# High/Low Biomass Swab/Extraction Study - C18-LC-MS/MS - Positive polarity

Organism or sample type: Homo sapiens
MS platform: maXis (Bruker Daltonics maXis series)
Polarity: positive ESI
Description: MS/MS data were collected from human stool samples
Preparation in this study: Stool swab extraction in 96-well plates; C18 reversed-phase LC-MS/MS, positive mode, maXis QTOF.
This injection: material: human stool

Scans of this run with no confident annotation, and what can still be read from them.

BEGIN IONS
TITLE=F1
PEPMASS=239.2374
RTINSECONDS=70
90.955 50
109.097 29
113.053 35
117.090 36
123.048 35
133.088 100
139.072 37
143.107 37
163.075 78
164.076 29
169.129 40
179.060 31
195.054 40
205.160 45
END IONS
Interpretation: Best ion formula, uncertain: C16H31O+. This ion alone may not settle the call. Some main peaks are unassigned, so the spectrum may be mixed.

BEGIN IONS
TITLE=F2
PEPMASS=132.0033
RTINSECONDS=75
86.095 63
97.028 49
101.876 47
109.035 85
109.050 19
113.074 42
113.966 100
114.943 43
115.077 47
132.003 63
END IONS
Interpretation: No confident formula. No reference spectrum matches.

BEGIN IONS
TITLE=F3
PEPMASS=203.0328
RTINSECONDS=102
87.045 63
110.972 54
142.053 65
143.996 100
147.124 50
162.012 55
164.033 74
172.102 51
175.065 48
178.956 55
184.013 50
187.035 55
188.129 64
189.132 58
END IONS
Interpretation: No confident formula. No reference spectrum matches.
